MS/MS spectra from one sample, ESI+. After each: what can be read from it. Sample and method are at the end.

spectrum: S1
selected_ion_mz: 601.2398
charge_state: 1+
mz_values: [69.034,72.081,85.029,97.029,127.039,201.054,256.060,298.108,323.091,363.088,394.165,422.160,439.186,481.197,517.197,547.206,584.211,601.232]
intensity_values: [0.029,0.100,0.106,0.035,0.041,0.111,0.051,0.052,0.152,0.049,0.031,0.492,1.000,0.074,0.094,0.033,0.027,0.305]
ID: Losses from the precursor: C6H10O5 to 439.186. Ranked ion formulas (unconfirmed): C30H37N2O11+ (100% of fragment height); C22H41N4O13S+ (100% of fragment height). If right, neutral C30H36N2O11, [M+H]+. If C30H37N2O11+: peaks explained: 517.197 C29H29N2O7+, 481.197 C26H29N2O7+, 439.186 C24H27N2O6+, 422.160 C24H24NO6+, 363.088 C21H15O6+, 323.091 C19H15O5+, 298.108 C17H16NO4+, 256.060 C14H10NO4+, 201.054 C12H9O3+, 127.039 C6H7O3+, 85.029 C4H5O2+, 72.081 C4H10N+. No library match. Elutes at 296 s.

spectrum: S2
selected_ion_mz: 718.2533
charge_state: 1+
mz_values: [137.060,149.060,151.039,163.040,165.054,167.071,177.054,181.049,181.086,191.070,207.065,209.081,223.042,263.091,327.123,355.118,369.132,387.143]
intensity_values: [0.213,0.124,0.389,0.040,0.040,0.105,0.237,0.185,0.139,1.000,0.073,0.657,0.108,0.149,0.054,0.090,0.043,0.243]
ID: Ranked ion formulas (unconfirmed): C31H44NO18+ (100% of fragment height). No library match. Elutes at 299 s.

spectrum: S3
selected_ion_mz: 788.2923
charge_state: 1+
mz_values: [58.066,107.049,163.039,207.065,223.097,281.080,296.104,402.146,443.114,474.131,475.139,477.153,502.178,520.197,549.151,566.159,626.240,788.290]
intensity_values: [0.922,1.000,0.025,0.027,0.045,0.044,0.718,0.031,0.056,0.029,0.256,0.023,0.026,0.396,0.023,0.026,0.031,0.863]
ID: Low-mass fragments fit 107.049 C7H7O+, 58.066 C3H8N+. No confident formula. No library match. Elutes at 290 s.

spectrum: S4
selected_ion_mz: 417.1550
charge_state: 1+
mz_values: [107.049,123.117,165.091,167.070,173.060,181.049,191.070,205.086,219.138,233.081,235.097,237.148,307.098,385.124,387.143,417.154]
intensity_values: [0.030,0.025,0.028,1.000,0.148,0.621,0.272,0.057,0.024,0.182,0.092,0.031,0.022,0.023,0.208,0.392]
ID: [M+H-H2O]+ of C22H26O9; best candidate, uncertain: Ciwujiatone, COc1cc(C(=O)C2COC(c3cc(OC)c(O)c(OC)c3)C2CO)cc(OC)c1O. Elutes at 297 s.
Chance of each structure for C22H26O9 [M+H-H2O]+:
- Ciwujiatone, COc1cc(C(=O)C2COC(c3cc(OC)c(O)c(OC)c3)C2CO)cc(OC)c1O, p=59%
- COc1cc(C2OCC3C2COC3(O)c2cc(OC)c(O)c(OC)c2)cc(OC)c1O (in silico), p=3%
- not listed, p=38%
Fragment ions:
- 167.070: C9H11O3+
- 173.060: C11H9O2+
- 181.049: C9H9O4+
- 191.070: C11H11O3+
- 205.086: C12H13O3+
- 233.081: C13H13O4+
- 235.097: C13H15O4+
- 387.143: C21H23O7+ (loss of CH2O)
- 417.154: C22H25O8+ (precursor)

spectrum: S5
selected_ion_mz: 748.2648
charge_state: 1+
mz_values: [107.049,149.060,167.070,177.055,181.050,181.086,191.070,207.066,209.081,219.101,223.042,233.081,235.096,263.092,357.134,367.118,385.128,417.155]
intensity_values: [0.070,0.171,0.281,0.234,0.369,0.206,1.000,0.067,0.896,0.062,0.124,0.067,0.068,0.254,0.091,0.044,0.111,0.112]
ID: Low-mass fragments fit 107.049 C7H7O+. Ranked ion formulas (unconfirmed): C32H46NO19+ (100% of fragment height). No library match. Elutes at 293 s.

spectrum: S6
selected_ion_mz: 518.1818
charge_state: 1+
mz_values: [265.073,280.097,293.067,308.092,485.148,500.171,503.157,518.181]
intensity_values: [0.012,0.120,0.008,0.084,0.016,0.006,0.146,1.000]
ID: Ranked ion formulas (unconfirmed): C29H28NO8+ (100% of fragment height). If right, neutral C29H27NO8, [M+H]+. If C29H28NO8+: fragment formulas: 500.171 C29H26NO7+, 308.092 C18H14NO4+, 293.067 C14H13O7+, 280.097 C17H14NO3+. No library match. Elutes at 302 s.

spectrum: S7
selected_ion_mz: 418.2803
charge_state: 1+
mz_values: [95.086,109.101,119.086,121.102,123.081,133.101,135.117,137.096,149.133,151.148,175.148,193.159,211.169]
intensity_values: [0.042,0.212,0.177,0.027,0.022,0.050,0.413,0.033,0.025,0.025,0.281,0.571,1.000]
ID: C21H40NO7+; most likely C21H36O7 as [M+NH4]+. No structure assigned. Elutes at 287 s.
Fragment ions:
- 95.086: C7H11+
- 109.101: C8H13+
- 119.086: C9H11+
- 133.101: C10H13+
- 135.117: C10H15+
- 175.148: C13H19+
- 193.159: C13H21O+
- 211.169: C13H23O2+

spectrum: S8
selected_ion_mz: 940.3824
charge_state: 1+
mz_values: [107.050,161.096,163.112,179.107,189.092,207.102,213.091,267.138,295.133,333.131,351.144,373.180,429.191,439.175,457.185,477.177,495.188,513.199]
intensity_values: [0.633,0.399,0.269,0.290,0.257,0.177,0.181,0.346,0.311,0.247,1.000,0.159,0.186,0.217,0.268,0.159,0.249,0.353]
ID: Low-mass fragments fit 107.050 C7H7O+. No confident formula. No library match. Elutes at 289 s.

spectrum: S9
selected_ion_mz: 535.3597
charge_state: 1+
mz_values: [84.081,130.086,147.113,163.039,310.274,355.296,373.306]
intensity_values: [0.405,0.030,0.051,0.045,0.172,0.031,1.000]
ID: Tentative composition C26H51N2O9+. Another ion of the same compound would help confirm this. Elutes at 302 s.
Fragment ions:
- 84.081: C5H10N+
- 147.113: C6H15N2O2+
- 163.039: C9H7O3+
- 310.274: C19H36NO2+
- 373.306: C20H41N2O4+

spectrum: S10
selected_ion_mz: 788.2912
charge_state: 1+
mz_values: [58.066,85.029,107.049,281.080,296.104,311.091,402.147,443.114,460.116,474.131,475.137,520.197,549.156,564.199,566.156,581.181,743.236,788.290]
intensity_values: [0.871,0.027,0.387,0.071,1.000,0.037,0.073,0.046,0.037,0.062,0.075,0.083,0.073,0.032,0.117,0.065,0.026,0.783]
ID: Tentative composition C42H46NO14+. Another ion of the same compound would help confirm this. Elutes at 295 s.
Fragment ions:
- 58.066: C3H8N+
- 107.049: C7H7O+
- 281.080: C17H13O4+
- 296.104: C18H16O4+•
- 443.114: C26H19O7+
- 475.137: C27H23O8+
- 520.197: C29H30NO8+
- 549.156: C33H25O8+
- 566.156: C33H26O9+•
- 581.181: C34H29O9+
- 788.290: C42H46NO14+ (precursor)

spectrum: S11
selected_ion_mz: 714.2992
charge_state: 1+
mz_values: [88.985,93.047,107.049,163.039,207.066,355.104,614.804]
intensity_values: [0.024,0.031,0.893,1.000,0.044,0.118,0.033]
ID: C33H48NO16+; most likely C33H44O16 as [M+NH4]+. No structure assigned. Elutes at 299 s.
Fragment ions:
- 107.049: C7H7O+
- 163.039: C9H7O3+
- 207.066: C11H11O4+
- 355.104: C16H19O9+

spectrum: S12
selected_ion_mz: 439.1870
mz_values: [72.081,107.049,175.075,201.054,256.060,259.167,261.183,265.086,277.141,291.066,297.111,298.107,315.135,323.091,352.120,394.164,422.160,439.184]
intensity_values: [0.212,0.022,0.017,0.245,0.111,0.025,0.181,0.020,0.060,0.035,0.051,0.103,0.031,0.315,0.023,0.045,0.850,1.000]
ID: C24H27N2O6+; most likely C24H26N2O6 as [M+H]+. No structure assigned. Elutes at 302 s.
Fragment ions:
- 72.081: C4H10N+
- 201.054: C12H9O3+
- 256.060: C14H10NO4+
- 291.066: C18H11O4+
- 297.111: C18H17O4+
- 298.107: C17H16NO4+
- 323.091: C19H15O5+
- 394.164: C23H24NO5+ (loss of CH3NO)
- 422.160: C24H24NO6+ (loss of NH3)
- 439.184: C24H27N2O6+ (precursor)

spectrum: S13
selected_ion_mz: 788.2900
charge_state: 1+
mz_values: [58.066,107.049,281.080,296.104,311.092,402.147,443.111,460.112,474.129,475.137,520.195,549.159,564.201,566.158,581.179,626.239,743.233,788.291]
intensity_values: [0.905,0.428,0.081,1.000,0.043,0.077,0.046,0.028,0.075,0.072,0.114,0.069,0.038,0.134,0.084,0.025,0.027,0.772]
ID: Tentative composition C42H46NO14+. Another ion of the same compound would help confirm this. Elutes at 294 s.
Fragment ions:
- 58.066: C3H8N+
- 107.049: C7H7O+
- 281.080: C17H13O4+
- 296.104: C18H16O4+•
- 311.092: C18H15O5+
- 443.111: C26H19O7+
- 475.137: C27H23O8+
- 520.195: C29H30NO8+
- 549.159: C26H29O13+
- 566.158: C33H26O9+•
- 581.179: C34H29O9+
- 788.291: C42H46NO14+ (precursor)

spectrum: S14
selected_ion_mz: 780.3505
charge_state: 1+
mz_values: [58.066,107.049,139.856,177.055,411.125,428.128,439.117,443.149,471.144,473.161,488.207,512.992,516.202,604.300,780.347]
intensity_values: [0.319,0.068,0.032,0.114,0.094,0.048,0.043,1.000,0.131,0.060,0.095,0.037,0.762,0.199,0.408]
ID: Low-mass fragments fit 107.049 C7H7O+, 58.066 C3H8N+. No confident formula. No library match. Elutes at 294 s.

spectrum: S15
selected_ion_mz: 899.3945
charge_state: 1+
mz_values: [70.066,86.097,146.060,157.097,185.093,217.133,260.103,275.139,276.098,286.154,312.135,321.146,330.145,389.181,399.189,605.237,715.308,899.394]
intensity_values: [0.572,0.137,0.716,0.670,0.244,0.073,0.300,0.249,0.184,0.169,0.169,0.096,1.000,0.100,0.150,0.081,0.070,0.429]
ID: Low-mass fragments fit 86.097 C5H12N+, 70.066 C4H8N+. Possible markers: 70.066 (proline immonium). No confident formula. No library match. Elutes at 298 s.

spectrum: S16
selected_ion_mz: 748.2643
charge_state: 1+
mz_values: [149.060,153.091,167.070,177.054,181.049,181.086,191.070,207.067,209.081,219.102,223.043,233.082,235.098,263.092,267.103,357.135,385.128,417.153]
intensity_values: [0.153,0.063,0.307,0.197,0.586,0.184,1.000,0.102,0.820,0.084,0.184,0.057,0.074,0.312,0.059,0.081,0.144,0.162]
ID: Ranked ion formulas (unconfirmed): C32H46NO19+ (96% of fragment height). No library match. Elutes at 297 s.

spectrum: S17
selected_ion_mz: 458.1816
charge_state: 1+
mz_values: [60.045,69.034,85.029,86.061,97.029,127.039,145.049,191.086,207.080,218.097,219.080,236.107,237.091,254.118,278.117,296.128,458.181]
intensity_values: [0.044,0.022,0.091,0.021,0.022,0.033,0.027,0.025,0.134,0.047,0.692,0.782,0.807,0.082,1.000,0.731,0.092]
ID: C24H28NO8+; most likely C24H27NO8 as [M+H]+. No structure assigned. Elutes at 300 s.
Fragment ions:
- 60.045: C2H6NO+
- 85.029: C4H5O2+
- 207.080: C15H11O+
- 218.097: C16H12N+
- 219.080: C16H11O+
- 236.107: C16H14NO+
- 237.091: C16H13O2+
- 254.118: C16H16NO2+
- 278.117: C18H16NO2+
- 296.128: C18H18NO3+
- 458.181: C24H28NO8+ (precursor)

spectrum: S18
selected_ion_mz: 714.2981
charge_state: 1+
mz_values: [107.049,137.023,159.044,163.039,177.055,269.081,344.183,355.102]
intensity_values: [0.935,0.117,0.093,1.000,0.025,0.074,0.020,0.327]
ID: C33H48NO16+; most likely C33H44O16 as [M+NH4]+. No structure assigned. Elutes at 292 s.
Fragment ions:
- 107.049: C7H7O+
- 137.023: C7H5O3+
- 159.044: C10H7O2+
- 163.039: C9H7O3+
- 269.081: C16H13O4+
- 355.102: C16H19O9+

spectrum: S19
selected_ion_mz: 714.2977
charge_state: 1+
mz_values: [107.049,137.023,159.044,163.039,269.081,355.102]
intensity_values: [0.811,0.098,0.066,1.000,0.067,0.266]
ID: C33H48NO16+; most likely C33H44O16 as [M+NH4]+. No structure assigned. Elutes at 291 s.
Fragment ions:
- 107.049: C7H7O+
- 137.023: C7H5O3+
- 159.044: C10H7O2+
- 163.039: C9H7O3+
- 269.081: C16H13O4+
- 355.102: C16H19O9+

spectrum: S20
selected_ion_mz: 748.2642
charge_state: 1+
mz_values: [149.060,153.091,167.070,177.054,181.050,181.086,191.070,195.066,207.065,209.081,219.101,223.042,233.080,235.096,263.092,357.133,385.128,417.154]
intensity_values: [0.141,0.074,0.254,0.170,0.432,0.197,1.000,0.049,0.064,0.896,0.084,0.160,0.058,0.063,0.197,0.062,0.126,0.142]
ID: Ranked ion formulas (unconfirmed): C36H46NO14S+ (100% of fragment height); C32H46NO19+ (97% of fragment height). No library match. Elutes at 293 s.

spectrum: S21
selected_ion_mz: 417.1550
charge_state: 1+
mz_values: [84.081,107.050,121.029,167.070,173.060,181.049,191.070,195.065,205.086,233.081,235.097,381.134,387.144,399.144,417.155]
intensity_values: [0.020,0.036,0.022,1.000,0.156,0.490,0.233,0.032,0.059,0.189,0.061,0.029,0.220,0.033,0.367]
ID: [M+H-H2O]+ of C22H26O9; best candidate, uncertain: Ciwujiatone, COc1cc(C(=O)C2COC(c3cc(OC)c(O)c(OC)c3)C2CO)cc(OC)c1O. Likely class: Furanoid lignans. Elutes at 299 s.
Chance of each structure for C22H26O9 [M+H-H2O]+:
- Ciwujiatone, COc1cc(C(=O)C2COC(c3cc(OC)c(O)c(OC)c3)C2CO)cc(OC)c1O, p=59%
- COc1cc(C2OCC3C2COC3(O)c2cc(OC)c(O)c(OC)c2)cc(OC)c1O (in silico), p=3%
- not listed, p=38%
Fragment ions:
- 167.070: C9H11O3+
- 173.060: C11H9O2+
- 181.049: C9H9O4+
- 191.070: C11H11O3+
- 205.086: C12H13O3+
- 233.081: C13H13O4+
- 235.097: C13H15O4+
- 387.144: C21H23O7+ (loss of CH2O)
- 417.155: C22H25O8+ (precursor)

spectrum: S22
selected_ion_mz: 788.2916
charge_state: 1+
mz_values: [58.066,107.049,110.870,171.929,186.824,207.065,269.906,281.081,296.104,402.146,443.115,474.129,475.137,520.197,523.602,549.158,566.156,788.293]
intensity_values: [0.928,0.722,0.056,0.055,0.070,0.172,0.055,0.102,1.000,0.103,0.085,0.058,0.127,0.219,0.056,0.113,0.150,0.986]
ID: Low-mass fragments fit 107.049 C7H7O+, 58.066 C3H8N+. No confident formula. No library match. Elutes at 287 s.

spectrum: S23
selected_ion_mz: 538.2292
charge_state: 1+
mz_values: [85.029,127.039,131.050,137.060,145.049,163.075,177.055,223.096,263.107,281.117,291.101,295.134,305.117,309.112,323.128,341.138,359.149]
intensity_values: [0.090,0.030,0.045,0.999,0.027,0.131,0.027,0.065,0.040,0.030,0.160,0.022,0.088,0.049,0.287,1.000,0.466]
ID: [M+NH4]+ of C26H32O11; a weak lead is Matairesinoside, COc1cc(CC2COC(=O)C2Cc2ccc(OC3OC(CO)C(O)C(O)C3O)c(OC)c2)ccc1O or something close to it. Elutes at 300 s.
Chance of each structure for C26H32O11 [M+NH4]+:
- Matairesinoside, COc1cc(CC2COC(=O)C2Cc2ccc(OC3OC(CO)C(O)C(O)C3O)c(OC)c2)ccc1O, p=53%
- Styraxlignolide d, COc1cc(CC2C(=O)OCC2Cc2ccc(OC3OC(CO)C(O)C(O)C3O)c(OC)c2)ccc1O, p=8%
- not listed, p=39%
Fragment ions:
- 85.029: C4H5O2+
- 131.050: C9H7O+
- 137.060: C8H9O2+
- 163.075: C10H11O2+
- 223.096: C12H15O4+
- 263.107: C18H15O2+
- 291.101: C19H15O3+
- 341.138: C20H21O5+
- 359.149: C20H23O6+

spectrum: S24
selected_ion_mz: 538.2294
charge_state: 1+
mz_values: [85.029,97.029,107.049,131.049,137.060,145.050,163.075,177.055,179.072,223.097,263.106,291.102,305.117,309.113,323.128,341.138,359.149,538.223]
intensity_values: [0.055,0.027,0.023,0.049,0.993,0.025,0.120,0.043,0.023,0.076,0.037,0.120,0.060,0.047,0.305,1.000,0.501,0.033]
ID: [M+NH4]+ of C26H32O11; a weak lead is Matairesinoside, COc1cc(CC2COC(=O)C2Cc2ccc(OC3OC(CO)C(O)C(O)C3O)c(OC)c2)ccc1O or something close to it. Likely class: Lignan glycosides. Elutes at 299 s.
Chance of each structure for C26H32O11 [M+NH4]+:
- Matairesinoside, COc1cc(CC2COC(=O)C2Cc2ccc(OC3OC(CO)C(O)C(O)C3O)c(OC)c2)ccc1O, p=53%
- Styraxlignolide d, COc1cc(CC2C(=O)OCC2Cc2ccc(OC3OC(CO)C(O)C(O)C3O)c(OC)c2)ccc1O, p=8%
- not listed, p=39%
Fragment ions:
- 85.029: C4H5O2+
- 131.049: C9H7O+
- 137.060: C8H9O2+
- 163.075: C10H11O2+
- 177.055: C10H9O3+
- 223.097: C12H15O4+
- 291.102: C19H15O3+
- 341.138: C20H21O5+
- 359.149: C20H23O6+
- 538.223: C26H36NO11+ (precursor)

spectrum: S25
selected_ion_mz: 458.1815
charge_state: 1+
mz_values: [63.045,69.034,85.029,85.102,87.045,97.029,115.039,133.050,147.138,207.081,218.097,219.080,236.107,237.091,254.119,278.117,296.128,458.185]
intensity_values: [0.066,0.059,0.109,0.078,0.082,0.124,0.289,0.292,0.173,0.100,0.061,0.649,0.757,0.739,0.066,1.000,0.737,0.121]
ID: C24H28NO8+; most likely C24H27NO8 as [M+H]+. No structure assigned. Elutes at 302 s.
Fragment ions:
- 63.045: C2H7O2+
- 69.034: C4H5O+
- 85.029: C4H5O2+
- 85.102: C6H13+
- 87.045: C4H7O2+
- 97.029: C5H5O2+
- 115.039: C5H7O3+
- 133.050: C5H9O4+
- 147.138: C8H19O2+
- 207.081: C15H11O+
- 218.097: C16H12N+
- 219.080: C16H11O+
- 236.107: C16H14NO+
- 237.091: C16H13O2+
- 254.119: C16H16NO2+
- 278.117: C18H16NO2+
- 296.128: C18H18NO3+
- 458.185: C24H28NO8+ (precursor)

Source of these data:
Organism or sample type: Nandina domestica
MS platform: Orbitrap Fusion
Material: leaf
Setting: botanical garden, adult live plants
Dataset: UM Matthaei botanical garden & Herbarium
